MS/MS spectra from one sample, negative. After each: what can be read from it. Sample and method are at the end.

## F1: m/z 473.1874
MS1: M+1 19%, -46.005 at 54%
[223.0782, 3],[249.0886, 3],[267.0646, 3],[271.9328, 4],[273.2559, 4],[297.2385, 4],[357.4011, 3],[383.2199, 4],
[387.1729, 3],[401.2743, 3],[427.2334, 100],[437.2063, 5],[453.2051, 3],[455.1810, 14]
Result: Tentative composition C18H33O14-. This ion alone may not settle the call. Much of the strong signal is not assigned to this ion. Retention 29.8 min. Energy setting: 35.

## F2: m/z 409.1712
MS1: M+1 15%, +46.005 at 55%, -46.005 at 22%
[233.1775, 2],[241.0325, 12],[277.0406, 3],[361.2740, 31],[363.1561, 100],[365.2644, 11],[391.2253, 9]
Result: Tentative composition C17H29O11-. A better scan would help confirm this. Much of the strong signal is not assigned to this ion. Retention 30.2 min. Energy setting: 35.

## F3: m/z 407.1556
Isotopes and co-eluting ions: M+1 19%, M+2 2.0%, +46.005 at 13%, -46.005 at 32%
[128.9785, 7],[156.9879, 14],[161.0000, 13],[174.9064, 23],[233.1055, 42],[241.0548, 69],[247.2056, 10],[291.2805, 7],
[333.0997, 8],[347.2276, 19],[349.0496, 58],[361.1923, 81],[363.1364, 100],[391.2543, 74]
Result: Tentative composition C17H27O11-. A better scan would help confirm this. Much of the strong signal is not assigned to this ion. Retention 30.0 min. Energy setting: 35.

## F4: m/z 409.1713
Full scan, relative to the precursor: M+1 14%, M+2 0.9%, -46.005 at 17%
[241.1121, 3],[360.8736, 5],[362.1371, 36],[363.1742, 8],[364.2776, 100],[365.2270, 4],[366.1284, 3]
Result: Tentative composition C17H29O11-. A better scan would help confirm this. Much of the strong signal is not assigned to this ion. Retention 30.4 min. Energy setting: 35.

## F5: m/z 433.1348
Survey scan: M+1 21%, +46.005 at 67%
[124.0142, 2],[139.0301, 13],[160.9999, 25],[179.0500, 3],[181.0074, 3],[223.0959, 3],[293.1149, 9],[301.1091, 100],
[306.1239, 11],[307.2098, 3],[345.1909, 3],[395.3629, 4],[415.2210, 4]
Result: Tentative composition C18H25O12-. A better scan would help confirm this. (p = 0.80). Retention 29.4 min. Energy setting: 35.
Peak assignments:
  301.1091: C17H17O5-

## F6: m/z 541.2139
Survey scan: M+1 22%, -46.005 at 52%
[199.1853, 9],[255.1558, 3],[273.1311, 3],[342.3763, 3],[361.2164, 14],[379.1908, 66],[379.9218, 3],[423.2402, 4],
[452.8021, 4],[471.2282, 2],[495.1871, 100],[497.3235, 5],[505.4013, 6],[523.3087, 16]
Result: Tentative composition C22H37O15-. A better scan would help confirm this. Much of the strong signal is not assigned to this ion. Retention 30.6 min. Energy setting: 35.

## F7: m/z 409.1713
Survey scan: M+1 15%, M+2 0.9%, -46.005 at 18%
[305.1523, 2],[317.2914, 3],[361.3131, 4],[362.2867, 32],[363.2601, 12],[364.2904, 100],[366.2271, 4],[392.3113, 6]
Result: Tentative composition C17H29O11-. A better scan would help confirm this. Much of the strong signal is not assigned to this ion. Retention 30.3 min. Energy setting: 35.

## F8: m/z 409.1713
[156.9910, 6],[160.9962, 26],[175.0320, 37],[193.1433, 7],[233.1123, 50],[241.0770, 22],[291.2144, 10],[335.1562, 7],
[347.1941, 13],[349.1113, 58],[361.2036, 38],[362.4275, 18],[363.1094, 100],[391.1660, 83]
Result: Tentative composition C17H29O11-. A better scan would help confirm this. Much of the strong signal is not assigned to this ion. The spectrum may be mixed. Retention 29.6 min. Energy setting: 35.

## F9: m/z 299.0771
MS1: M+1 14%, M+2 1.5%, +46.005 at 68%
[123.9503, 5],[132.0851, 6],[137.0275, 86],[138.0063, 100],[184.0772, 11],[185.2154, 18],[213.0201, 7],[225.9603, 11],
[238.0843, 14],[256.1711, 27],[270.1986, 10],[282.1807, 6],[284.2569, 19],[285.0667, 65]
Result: Tentative composition C13H15O8-. Much of the strong signal is not assigned to this ion. Retention 29.6 min. Energy setting: 35.

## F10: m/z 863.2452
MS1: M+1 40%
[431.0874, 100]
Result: Tentative composition C36H47O24-. A better scan would help confirm this. (p = 0.71). Retention 30.6 min. Energy setting: 35.

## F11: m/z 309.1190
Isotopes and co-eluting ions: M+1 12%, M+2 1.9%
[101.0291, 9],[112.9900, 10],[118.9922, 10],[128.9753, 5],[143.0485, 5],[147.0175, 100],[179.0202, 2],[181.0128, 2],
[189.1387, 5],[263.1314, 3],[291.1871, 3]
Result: Candidate ion formulas, none certain: C13H17N4O5- (40% of fragment height). Retention 30.3 min. Energy setting: 35.

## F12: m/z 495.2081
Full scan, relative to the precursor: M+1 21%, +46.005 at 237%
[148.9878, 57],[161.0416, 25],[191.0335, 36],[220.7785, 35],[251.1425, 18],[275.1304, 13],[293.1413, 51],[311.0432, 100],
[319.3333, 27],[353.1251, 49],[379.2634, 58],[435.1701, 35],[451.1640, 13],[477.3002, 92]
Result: Tentative composition C21H35O13-. This ion alone may not settle the call. Much of the strong signal is not assigned to this ion. Retention 30.8 min. Energy setting: 35.

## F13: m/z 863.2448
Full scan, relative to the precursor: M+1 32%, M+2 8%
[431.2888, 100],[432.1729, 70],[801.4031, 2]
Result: Tentative composition C36H47O24-. A better scan would help confirm this. Much of the strong signal is not assigned to this ion. Retention 30.7 min. Energy setting: 35.

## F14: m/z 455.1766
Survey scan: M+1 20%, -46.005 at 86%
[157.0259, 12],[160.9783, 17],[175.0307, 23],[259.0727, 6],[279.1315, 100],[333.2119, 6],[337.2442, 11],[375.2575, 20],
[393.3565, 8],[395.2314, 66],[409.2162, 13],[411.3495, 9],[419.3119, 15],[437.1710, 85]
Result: Tentative composition C18H31O13-. A better scan would help confirm this. Retention 29.6 min. Energy setting: 35.

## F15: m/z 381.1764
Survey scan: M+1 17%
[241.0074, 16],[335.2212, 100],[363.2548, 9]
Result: Tentative composition C16H29O10-. A better scan would help confirm this. Much of the strong signal is not assigned to this ion. Retention 29.3 min. Energy setting: 35.

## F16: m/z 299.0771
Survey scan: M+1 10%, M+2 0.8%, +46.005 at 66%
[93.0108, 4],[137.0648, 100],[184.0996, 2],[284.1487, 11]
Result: Tentative composition C13H15O8-. Much of the strong signal is not assigned to this ion. Retention 30.0 min. Energy setting: 35.

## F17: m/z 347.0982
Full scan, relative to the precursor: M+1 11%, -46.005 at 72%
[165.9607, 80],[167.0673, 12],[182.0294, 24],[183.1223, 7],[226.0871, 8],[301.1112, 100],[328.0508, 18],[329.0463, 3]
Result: Tentative composition C14H19O10-. This ion alone may not settle the call. Much of the strong signal is not assigned to this ion. Retention 29.2 min. Energy setting: 35.

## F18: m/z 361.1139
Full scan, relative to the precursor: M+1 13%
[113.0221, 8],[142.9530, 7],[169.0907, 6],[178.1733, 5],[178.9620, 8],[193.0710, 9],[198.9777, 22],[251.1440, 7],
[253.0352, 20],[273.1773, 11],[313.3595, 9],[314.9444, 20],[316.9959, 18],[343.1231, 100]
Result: Tentative composition C15H21O10-. Much of the strong signal is not assigned to this ion. Retention 29.3 min. Energy setting: 35.

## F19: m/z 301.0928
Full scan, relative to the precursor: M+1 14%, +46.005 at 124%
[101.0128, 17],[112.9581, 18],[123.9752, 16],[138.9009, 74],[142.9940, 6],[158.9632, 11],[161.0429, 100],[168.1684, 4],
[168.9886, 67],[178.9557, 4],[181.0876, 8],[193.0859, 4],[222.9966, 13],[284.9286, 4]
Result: Tentative composition C13H17O8-. Much of the strong signal is not assigned to this ion. Retention 29.2 min. Energy setting: 35.

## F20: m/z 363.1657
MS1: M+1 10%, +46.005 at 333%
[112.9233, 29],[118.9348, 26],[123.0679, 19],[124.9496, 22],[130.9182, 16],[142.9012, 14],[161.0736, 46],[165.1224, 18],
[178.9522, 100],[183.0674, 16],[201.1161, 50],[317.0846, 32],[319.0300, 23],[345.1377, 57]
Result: Tentative composition C16H27O9-. This ion alone may not settle the call. Much of the strong signal is not assigned to this ion. Retention 29.5 min. Energy setting: 35.

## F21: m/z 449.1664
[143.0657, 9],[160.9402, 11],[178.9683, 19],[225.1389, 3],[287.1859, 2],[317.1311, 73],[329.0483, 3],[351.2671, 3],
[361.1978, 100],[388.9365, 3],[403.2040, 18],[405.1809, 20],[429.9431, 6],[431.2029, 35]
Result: Tentative composition C19H29O12-. A better scan would help confirm this. Much of the strong signal is not assigned to this ion. The spectrum may be mixed. Retention 29.9 min. Energy setting: 35.

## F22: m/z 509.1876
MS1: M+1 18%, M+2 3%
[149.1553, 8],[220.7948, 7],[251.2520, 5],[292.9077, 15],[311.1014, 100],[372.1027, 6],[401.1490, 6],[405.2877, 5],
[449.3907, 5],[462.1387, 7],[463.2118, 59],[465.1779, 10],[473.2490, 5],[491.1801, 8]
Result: Candidate ion formulas, none certain: C29H28F3N2OS- (47% of fragment height). Retention 30.6 min. Energy setting: 35.

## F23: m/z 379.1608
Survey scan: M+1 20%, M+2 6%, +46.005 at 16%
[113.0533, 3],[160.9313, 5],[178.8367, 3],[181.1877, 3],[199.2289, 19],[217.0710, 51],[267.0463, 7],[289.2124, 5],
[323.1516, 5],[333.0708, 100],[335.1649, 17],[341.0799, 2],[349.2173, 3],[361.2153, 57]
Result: Ion formula C16H27O10-; adduct and structure open. A better scan would help confirm this. Much of the strong signal is not assigned to this ion. Retention 30.2 min. Energy setting: 35.

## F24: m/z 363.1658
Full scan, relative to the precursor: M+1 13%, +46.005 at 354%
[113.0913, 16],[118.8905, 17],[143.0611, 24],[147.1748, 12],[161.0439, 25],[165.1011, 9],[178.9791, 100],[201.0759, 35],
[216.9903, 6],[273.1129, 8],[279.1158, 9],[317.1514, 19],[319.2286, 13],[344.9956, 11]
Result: Tentative composition C16H27O9-. This ion alone may not settle the call. Much of the strong signal is not assigned to this ion. Retention 30.2 min. Energy setting: 35.

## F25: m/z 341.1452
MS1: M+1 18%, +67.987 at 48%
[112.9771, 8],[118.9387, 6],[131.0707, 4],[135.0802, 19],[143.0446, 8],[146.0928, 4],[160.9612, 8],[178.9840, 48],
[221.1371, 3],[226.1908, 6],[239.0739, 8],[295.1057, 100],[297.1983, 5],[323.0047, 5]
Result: Tentative composition C13H25O10-. This ion alone may not settle the call. Retention 29.3 min. Energy setting: 35.

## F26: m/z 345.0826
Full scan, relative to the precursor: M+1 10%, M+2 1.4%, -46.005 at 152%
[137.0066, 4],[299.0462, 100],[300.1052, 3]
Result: Tentative composition C14H17O10-. This ion alone may not settle the call. Much of the strong signal is not assigned to this ion. Retention 30.0 min. Energy setting: 35.

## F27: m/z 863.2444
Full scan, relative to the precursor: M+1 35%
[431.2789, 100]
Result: Tentative composition C36H47O24-. A better scan would help confirm this. (p = 0.71). Retention 30.6 min. Energy setting: 35.
Peak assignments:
  431.2789: C26H39O5-

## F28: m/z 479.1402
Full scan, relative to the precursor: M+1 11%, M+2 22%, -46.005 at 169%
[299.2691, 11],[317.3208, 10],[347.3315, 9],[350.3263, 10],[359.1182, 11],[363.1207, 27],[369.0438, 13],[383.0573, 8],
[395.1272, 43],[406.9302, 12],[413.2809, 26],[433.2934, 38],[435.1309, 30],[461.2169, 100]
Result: Tentative composition C19H27O14-. This ion alone may not settle the call. Much of the strong signal is not assigned to this ion. Retention 29.5 min. Energy setting: 35.

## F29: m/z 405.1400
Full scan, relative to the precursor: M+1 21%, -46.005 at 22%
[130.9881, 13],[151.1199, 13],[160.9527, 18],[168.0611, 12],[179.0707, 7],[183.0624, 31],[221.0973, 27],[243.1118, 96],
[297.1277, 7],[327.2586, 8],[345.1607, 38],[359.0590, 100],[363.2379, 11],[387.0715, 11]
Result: Tentative composition C17H25O11-. A better scan would help confirm this. Much of the strong signal is not assigned to this ion. Retention 29.5 min. Energy setting: 35.

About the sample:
Listed for the study as a whole: Petroselinum crispum, blank sample
Acquired on: LTQ-FT (Thermo Fisher Scientific)
Sample metadata: cultivar: Paramount; organism: Petroselinum crispum; treatment: greenhouse grown; tissue: shoot
Study: LC-MS analysis of parsley
